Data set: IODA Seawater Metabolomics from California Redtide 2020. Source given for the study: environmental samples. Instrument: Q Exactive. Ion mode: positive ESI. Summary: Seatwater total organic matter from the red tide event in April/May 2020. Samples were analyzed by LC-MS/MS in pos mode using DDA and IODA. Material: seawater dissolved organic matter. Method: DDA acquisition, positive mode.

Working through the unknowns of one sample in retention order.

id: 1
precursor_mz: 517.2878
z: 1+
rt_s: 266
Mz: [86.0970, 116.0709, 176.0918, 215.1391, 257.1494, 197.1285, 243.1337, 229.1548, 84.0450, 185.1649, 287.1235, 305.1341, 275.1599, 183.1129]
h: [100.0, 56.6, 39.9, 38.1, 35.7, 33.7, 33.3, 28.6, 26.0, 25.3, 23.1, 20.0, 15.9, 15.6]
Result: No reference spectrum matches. Ranked ion formulas (unconfirmed): C26H42N2NaO7+, score 0.17. Fragments with one fitting formula: 116.0709 C5H10NO2+, 86.0970 C5H12N+, 84.0450 C4H6NO+. Possible markers: 86.0970 (leucine or isoleucine immonium), 84.0450 (glutamate or glutamine fragment).

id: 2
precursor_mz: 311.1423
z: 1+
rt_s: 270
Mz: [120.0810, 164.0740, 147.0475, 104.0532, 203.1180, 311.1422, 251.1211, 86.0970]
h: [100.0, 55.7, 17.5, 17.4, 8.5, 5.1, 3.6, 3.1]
assignment: ["C8H10N+", "C6H14NO2S+", "C6H11O2S+", "C4H10NS+", "C12H15N2O+", "C15H23N2O3S+ precursor", null, null]
Result: [M+H]+ of C15H22N2O3S; probably COC(=O)C(CCSC)NC(=O)C(N)Cc1ccccc1 or a near isomer.
Ranked candidates for C15H22N2O3S [M+H]+: COC(=O)C(CCSC)NC(=O)C(N)Cc1ccccc1: 0.74; not listed: 0.26

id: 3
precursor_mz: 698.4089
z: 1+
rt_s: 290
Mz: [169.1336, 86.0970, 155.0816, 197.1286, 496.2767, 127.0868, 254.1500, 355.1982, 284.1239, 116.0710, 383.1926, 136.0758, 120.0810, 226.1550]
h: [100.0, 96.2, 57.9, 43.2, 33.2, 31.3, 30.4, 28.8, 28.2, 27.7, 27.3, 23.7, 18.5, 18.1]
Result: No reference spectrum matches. No confident formula. Fragments with one fitting formula: 169.1336 C9H17N2O+, 155.0816 C7H11N2O2+, 136.0758 C8H10NO+, 127.0868 C6H11N2O+, 120.0810 C8H10N+, 116.0710 C5H10NO2+, 86.0970 C5H12N+. Possible markers: 136.0758 (tyrosine immonium), 120.0810 (phenylalanine immonium), 86.0970 (leucine or isoleucine immonium).

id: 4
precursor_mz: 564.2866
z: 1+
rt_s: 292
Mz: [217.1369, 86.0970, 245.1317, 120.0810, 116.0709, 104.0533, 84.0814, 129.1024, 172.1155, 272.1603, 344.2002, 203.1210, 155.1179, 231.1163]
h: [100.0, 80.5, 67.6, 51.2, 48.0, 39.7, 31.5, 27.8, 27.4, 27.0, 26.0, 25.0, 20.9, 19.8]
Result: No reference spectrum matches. Ranked ion formulas (unconfirmed): C30H43N3NaO4S+, score 0.09. Fragments with one fitting formula: 155.1179 C8H15N2O+, 129.1024 C6H13N2O+, 120.0810 C8H10N+, 116.0709 C5H10NO2+, 86.0970 C5H12N+, 84.0814 C5H10N+. Possible markers: 120.0810 (phenylalanine immonium), 86.0970 (leucine or isoleucine immonium), 84.0814 (lysine or pipecolate immonium).

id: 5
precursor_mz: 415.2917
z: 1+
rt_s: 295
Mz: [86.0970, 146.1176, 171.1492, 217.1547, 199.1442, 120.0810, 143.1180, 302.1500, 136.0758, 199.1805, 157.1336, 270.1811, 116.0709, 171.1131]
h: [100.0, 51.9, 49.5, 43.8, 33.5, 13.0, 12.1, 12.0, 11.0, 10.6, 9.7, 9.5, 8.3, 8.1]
assignment: ["C5H12N+", "C7H16NO2+", "C9H19N2O+", "C10H21N2O3+", "C10H19N2O2+", "C8H10N+", "C7H15N2O+", null, "C8H10NO+", "C11H23N2O+", "C8H17N2O+", "C13H24N3O3+", "C5H10NO2+", "C8H15N2O2+"]
Result: Ion C20H39N4O5+, likely [M+H]+ of C20H38N4O5; structure open. A better scan would help confirm this.

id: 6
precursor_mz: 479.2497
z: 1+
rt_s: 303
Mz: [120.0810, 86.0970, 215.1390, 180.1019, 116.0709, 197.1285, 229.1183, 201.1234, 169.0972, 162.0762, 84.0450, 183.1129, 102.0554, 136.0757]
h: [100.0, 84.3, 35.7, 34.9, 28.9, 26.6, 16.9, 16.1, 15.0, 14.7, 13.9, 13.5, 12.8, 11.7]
assignment: ["C8H10N+", "C5H12N+", "C10H19N2O3+", "C10H14NO2+", "C5H10NO2+", "C10H17N2O2+", "C10H17N2O4+", "C9H17N2O3+", "C8H13N2O2+", "C6H12NO4+", "C4H6NO+", "C9H15N2O2+", "C4H8NO2+", "C8H10NO+"]
Result: Ion C23H35N4O7+, likely [M+H]+ of C23H34N4O7; structure open.

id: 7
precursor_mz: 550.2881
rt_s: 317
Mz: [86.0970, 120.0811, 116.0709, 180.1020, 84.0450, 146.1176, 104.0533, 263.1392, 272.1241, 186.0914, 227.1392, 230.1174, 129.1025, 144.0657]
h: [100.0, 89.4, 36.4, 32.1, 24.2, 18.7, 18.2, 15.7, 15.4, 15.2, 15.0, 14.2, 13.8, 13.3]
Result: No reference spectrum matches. No confident formula. Fragments with one fitting formula: 146.1176 C7H16NO2+, 144.0657 C6H10NO3+, 129.1025 C6H13N2O+, 120.0811 C8H10N+, 116.0709 C5H10NO2+, 86.0970 C5H12N+, 84.0450 C4H6NO+. Possible markers: 120.0811 (phenylalanine immonium), 86.0970 (leucine or isoleucine immonium), 84.0450 (glutamate or glutamine fragment).

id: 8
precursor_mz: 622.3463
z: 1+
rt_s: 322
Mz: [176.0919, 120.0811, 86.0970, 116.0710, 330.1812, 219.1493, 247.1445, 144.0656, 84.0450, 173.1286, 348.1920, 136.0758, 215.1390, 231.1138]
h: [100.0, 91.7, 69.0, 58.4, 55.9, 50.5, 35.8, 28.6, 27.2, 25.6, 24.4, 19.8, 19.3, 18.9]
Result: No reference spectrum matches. No confident formula. Fragments with one fitting formula: 173.1286 C8H17N2O2+, 144.0656 C6H10NO3+, 136.0758 C8H10NO+, 120.0811 C8H10N+, 116.0710 C5H10NO2+, 86.0970 C5H12N+, 84.0450 C4H6NO+. Possible markers: 136.0758 (tyrosine immonium), 120.0811 (phenylalanine immonium), 86.0970 (leucine or isoleucine immonium).

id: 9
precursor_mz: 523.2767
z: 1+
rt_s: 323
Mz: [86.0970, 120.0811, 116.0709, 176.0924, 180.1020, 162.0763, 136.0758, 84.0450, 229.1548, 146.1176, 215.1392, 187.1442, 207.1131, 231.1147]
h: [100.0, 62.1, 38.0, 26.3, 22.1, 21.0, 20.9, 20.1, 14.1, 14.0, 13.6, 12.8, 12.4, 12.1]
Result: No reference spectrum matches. No confident formula. Fragments with one fitting formula: 162.0763 C6H12NO4+, 146.1176 C7H16NO2+, 136.0758 C8H10NO+, 120.0811 C8H10N+, 116.0709 C5H10NO2+, 86.0970 C5H12N+, 84.0450 C4H6NO+. Possible markers: 136.0758 (tyrosine immonium), 120.0811 (phenylalanine immonium), 86.0970 (leucine or isoleucine immonium).

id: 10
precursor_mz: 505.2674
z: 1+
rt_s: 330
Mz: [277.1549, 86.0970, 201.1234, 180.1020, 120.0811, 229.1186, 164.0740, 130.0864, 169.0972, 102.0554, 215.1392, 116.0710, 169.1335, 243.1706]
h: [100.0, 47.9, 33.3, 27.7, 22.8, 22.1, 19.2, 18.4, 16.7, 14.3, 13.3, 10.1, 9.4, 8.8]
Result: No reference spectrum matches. Ranked ion formulas (unconfirmed): C23H42N2O8P+, score 0.47. Fragments with one fitting formula: 169.1335 C9H17N2O+, 169.0972 C8H13N2O2+, 130.0864 C6H12NO2+, 120.0811 C8H10N+, 116.0710 C5H10NO2+, 102.0554 C4H8NO2+, 86.0970 C5H12N+. Possible markers: 120.0811 (phenylalanine immonium), 86.0970 (leucine or isoleucine immonium).

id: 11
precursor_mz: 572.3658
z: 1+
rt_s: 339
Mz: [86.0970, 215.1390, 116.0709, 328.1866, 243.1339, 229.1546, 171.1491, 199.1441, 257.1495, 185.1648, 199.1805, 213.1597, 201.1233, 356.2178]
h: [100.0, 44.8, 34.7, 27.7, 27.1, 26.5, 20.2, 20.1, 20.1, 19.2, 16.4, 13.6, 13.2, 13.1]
assignment: ["C5H12N+", "C10H19N2O3+", "C5H10NO2+", "C15H26N3O5+", "C11H19N2O4+", "C11H21N2O3+", "C9H19N2O+", "C10H19N2O2+", "C12H21N2O4+", "C10H21N2O+", "C11H23N2O+", "C11H21N2O2+", "C9H17N2O3+", "C17H30N3O5+"]
Result: Ion C27H50N5O8+, likely [M+H]+ of C27H49N5O8; structure open. A better scan would help confirm this.

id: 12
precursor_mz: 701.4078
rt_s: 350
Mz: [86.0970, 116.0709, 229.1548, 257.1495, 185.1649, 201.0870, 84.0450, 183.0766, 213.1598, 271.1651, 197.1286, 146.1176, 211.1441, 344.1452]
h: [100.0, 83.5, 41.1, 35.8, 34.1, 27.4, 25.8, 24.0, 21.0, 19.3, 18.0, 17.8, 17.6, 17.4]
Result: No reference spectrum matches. Ranked ion formulas (unconfirmed): C41H54FN4O5+, score 0.29. Fragments with one fitting formula: 146.1176 C7H16NO2+, 116.0709 C5H10NO2+, 86.0970 C5H12N+, 84.0450 C4H6NO+. Possible markers: 86.0970 (leucine or isoleucine immonium), 84.0450 (glutamate or glutamine fragment).

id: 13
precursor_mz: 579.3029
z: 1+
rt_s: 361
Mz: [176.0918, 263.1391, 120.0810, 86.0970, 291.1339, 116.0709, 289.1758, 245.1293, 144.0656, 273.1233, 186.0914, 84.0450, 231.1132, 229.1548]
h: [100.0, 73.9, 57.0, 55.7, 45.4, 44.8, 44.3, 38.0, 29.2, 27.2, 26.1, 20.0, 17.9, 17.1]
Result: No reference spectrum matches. Ranked ion formulas (unconfirmed): C28H43N4O9+, score 0.19. Fragments with one fitting formula: 144.0656 C6H10NO3+, 120.0810 C8H10N+, 116.0709 C5H10NO2+, 86.0970 C5H12N+, 84.0450 C4H6NO+. Possible markers: 120.0810 (phenylalanine immonium), 86.0970 (leucine or isoleucine immonium), 84.0450 (glutamate or glutamine fragment).

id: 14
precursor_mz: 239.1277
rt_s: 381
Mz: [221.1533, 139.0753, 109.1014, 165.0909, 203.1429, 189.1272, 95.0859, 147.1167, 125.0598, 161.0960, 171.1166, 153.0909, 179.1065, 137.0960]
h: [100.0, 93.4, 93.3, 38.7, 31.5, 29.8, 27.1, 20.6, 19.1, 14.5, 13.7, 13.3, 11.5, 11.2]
assignment: [null, "C8H11O2+", "C8H13+", "C10H13O2+ loss of C3H6O2", null, null, "C7H11+", "C11H15+ loss of C2H4O4", "C7H9O2+", "C11H13O+ loss of C2H6O3", null, "C9H13O2+ loss of C4H6O2", "C11H15O2+ loss of C2H4O2", "C9H13O+"]
Result: The ion is C13H19O4+.

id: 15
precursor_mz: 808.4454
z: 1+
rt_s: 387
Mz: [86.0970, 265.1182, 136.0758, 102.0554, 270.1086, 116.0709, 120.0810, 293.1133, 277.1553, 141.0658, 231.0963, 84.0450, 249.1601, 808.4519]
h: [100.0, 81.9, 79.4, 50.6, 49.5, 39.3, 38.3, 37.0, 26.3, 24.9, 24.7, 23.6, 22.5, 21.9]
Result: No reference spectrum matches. No confident formula. Fragments with one fitting formula: 141.0658 C6H9N2O2+, 136.0758 C8H10NO+, 120.0810 C8H10N+, 116.0709 C5H10NO2+, 102.0554 C4H8NO2+, 86.0970 C5H12N+, 84.0450 C4H6NO+. Possible markers: 136.0758 (tyrosine immonium), 120.0810 (phenylalanine immonium), 86.0970 (leucine or isoleucine immonium).

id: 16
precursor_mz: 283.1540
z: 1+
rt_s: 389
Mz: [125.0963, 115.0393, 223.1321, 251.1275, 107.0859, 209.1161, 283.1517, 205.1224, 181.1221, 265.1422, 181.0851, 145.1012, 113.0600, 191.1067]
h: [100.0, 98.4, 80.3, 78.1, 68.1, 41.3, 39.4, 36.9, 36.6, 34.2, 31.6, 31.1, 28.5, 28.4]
assignment: ["C8H13O+", "C5H7O3+", null, "C14H19O4+ loss of CH4O", "C8H11+", null, "C15H23O5+ precursor", "C13H17O2+ loss of C2H6O3", "C11H17O2+", null, null, "C11H13+", "C6H9O2+", "C12H15O2+ loss of C3H8O3"]
Result: Ion C15H23O5+, likely [M+H]+ of C15H22O5; structure open.

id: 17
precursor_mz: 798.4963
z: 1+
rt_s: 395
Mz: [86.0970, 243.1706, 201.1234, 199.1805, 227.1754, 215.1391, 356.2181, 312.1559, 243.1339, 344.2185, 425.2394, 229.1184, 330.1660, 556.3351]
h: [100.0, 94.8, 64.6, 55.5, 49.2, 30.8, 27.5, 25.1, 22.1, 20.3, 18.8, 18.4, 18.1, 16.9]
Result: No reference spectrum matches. No confident formula. Fragments with one fitting formula: 86.0970 C5H12N+. Possible markers: 86.0970 (leucine or isoleucine immonium).

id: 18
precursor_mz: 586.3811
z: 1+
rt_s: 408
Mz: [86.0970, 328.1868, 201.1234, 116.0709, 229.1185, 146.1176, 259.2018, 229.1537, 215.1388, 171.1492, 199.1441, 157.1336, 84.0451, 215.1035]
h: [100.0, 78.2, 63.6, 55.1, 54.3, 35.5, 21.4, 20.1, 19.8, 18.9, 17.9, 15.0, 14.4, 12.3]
assignment: ["C5H12N+", "C15H26N3O5+", "C9H17N2O3+", "C5H10NO2+", "C10H17N2O4+", "C7H16NO2+", "C13H27N2O3+", null, "C10H19N2O3+", "C9H19N2O+", "C10H19N2O2+", "C8H17N2O+", "C4H6NO+", "C9H15N2O4+"]
Result: Ion C28H52N5O8+, likely [M+H]+ of C28H51N5O8; structure open. Likely class: Carboxylic acids and derivatives. A better scan would help confirm this.

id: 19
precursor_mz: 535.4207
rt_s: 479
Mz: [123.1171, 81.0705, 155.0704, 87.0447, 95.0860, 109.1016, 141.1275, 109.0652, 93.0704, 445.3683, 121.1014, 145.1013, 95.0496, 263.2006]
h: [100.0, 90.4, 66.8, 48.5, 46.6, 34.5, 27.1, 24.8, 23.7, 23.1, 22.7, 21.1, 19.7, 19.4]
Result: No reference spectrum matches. No confident formula. Fragments with one fitting formula: 155.0704 C8H11O3+, 145.1013 C11H13+, 141.1275 C9H17O+, 123.1171 C9H15+, 121.1014 C9H13+, 109.1016 C8H13+, 109.0652 C7H9O+, 95.0860 C7H11+, 95.0496 C6H7O+, 93.0704 C7H9+, 87.0447 C4H7O2+, 81.0705 C6H9+.

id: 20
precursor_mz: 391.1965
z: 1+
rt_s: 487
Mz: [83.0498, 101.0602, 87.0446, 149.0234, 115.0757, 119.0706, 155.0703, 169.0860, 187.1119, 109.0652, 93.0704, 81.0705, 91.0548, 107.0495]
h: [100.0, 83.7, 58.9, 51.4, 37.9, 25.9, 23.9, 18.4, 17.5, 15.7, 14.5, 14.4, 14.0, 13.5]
assignment: ["C5H7O+", "C5H9O2+", "C4H7O2+", "C8H5O3+", "C6H11O2+", "C5H11O3+", "C8H11O3+", "C9H13O3+", "C13H15O+", "C7H9O+", "C7H9+", "C6H9+", "C7H7+", "C7H7O+"]
Result: Best ion formula, uncertain: C18H31O9+.

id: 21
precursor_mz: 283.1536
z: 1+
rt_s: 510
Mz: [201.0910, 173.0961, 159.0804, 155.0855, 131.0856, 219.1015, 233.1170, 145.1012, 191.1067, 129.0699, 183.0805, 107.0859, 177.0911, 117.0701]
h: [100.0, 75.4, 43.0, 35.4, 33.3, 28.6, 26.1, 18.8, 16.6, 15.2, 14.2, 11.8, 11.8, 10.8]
assignment: ["C13H13O2+ loss of C2H10O3", "C12H13O+", null, "C12H11+", "C10H11+", "C13H15O3+ loss of C2H8O2", "C14H17O3+ loss of CH6O2", "C11H13+", "C12H15O2+ loss of C3H8O3", "C10H9+", "C13H11O+", "C8H11+", "C11H13O2+", "C9H9+"]
Result: Ion C15H23O5+, likely [M+H]+ of C15H22O5; structure open.

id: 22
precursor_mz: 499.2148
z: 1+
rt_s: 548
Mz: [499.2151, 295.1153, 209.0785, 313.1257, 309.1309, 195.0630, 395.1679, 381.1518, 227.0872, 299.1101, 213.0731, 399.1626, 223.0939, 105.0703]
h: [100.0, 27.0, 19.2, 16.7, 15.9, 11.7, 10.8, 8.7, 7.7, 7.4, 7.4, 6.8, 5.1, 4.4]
assignment: ["C22H36NaO11+ precursor", "C13H20NaO6+", "C9H14NaO4+", "C13H22NaO7+", "C14H22NaO6+", "C8H12NaO4+", "C18H28NaO8+", "C17H26NaO8+", null, "C12H20NaO7+", "C8H14NaO5+", "C17H28NaO9+", "C10H16NaO4+", "C8H9+"]
Result: Ion C22H36NaO11+, likely [M+Na]+ of C22H36O11; structure open. A better scan would help confirm this.

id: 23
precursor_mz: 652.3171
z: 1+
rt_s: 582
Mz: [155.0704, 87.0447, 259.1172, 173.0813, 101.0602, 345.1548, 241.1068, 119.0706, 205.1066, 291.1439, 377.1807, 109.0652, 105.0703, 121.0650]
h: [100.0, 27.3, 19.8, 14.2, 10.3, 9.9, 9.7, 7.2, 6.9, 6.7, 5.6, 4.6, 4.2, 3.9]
assignment: ["C8H11O3+", "C4H7O2+", "C12H19O6+", "C8H13O4+", "C5H9O2+", "C16H25O8+", "C12H17O5+", "C5H11O3+", "C9H17O5+", "C13H23O7+", "C17H29O9+", "C7H9O+", "C8H9+", null]
Result: Ion C29H50NO15+, likely [M+NH4]+ of C29H46O15; structure open.
Ranked candidates for C29H46O15 [M+NH4]+: COC(=O)CC(C)OC(=O)CC(C)OC(=O)CC(C)OC(=O)CC(C)OC(=O)CC(C)OC(=O)CC(C)OC(=O)CC(C)O (in silico): 0.15; not listed: 0.85

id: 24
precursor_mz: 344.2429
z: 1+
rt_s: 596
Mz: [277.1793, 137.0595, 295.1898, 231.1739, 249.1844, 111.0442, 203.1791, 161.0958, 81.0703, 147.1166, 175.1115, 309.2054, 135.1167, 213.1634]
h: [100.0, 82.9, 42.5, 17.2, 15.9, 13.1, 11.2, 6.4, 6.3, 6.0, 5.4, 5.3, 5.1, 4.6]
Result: Ion C18H34NO5+, likely [M+NH4]+ of C18H30O5; structure open.

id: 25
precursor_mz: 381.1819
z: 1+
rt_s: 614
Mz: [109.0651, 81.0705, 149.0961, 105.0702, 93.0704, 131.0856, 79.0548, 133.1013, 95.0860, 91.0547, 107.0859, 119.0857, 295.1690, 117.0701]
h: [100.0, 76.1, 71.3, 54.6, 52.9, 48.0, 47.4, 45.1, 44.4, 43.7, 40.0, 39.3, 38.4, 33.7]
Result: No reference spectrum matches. Ranked ion formulas (unconfirmed): C22H25N2O4+, score 0.12. Fragments with one fitting formula: 149.0961 C10H13O+, 133.1013 C10H13+, 131.0856 C10H11+, 119.0857 C9H11+, 117.0701 C9H9+, 109.0651 C7H9O+, 107.0859 C8H11+, 105.0702 C8H9+, 95.0860 C7H11+, 93.0704 C7H9+, 91.0547 C7H7+, 81.0705 C6H9+, 79.0548 C6H7+. Possible markers: 91.0547 (benzyl or tropylium).

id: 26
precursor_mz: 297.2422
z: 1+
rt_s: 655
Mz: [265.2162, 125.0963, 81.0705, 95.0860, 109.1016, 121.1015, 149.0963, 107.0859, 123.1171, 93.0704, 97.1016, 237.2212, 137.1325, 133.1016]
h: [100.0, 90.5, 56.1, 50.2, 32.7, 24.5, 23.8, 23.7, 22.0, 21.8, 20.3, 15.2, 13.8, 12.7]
assignment: ["C17H29O2+ loss of CH4O", "C8H13O+", "C6H9+", "C7H11+", "C8H13+", "C9H13+", "C10H13O+", "C8H11+", "C9H15+", "C7H9+", "C7H13+", "C16H29O+ loss of C2H4O2", "C10H17+", "C10H13+"]
Result: Tentatively the lipid FA 17:2;O methyl ester (C18H32O3, [M+H]+).

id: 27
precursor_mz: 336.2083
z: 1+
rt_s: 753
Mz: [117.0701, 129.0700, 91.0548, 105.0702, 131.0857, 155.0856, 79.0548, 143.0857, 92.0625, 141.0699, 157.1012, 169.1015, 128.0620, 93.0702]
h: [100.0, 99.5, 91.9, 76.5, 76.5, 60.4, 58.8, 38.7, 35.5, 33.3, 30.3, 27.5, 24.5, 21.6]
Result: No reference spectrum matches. Ranked ion formulas (unconfirmed): C19H31NO2P+, score 0.71; C20H31ClNO+, score 0.14. If right, neutral C19H30NO2P, [M+H]+. Fragments with one fitting formula: 169.1015 C13H13+, 157.1012 C12H13+, 155.0856 C12H11+, 143.0857 C11H11+, 141.0699 C11H9+, 131.0857 C10H11+, 129.0700 C10H9+, 117.0701 C9H9+, 105.0702 C8H9+, 93.0702 C7H9+, 91.0548 C7H7+, 79.0548 C6H7+. Possible markers: 91.0548 (benzyl or tropylium).

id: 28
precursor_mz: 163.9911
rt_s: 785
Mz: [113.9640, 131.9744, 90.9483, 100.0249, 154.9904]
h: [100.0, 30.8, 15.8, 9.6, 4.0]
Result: Likely inorganic or metal-containing ion.

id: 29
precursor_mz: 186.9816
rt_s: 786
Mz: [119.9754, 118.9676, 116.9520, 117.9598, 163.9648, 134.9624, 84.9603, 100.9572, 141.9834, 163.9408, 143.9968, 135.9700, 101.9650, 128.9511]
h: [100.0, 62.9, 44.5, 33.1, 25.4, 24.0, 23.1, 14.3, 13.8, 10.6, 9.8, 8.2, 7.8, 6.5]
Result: Likely inorganic or metal-containing ion.

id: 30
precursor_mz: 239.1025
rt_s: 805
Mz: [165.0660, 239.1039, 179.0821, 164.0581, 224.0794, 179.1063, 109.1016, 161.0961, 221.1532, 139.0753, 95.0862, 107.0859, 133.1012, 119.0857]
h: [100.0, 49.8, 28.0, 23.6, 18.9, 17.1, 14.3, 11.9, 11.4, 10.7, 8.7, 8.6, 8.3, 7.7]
assignment: ["C8H9N2O2+ loss of C3H6O2", "C11H15N2O4+ precursor", "C9H11N2O2+ loss of C2H4O2", "C8H8N2O2+•", "C10H12N2O4+•", null, "C8H13+", null, null, "C8H11O2+", "C7H11+", "C8H11+", "C10H13+", "C9H11+"]
Result: Best ion formula, uncertain: C11H15N2O4+.

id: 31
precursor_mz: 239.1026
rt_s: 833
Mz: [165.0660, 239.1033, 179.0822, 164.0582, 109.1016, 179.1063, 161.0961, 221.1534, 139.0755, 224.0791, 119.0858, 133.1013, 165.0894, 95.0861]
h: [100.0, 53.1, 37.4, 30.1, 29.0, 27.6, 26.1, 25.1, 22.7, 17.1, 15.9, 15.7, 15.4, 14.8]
assignment: ["C8H9N2O2+ loss of C3H6O2", "C11H15N2O4+ precursor", "C9H11N2O2+ loss of C2H4O2", "C8H8N2O2+•", "C8H13+", null, null, null, "C8H11O2+", "C10H12N2O4+•", "C9H11+", "C10H13+", null, "C7H11+"]
Result: Best ion formula, uncertain: C11H15N2O4+.
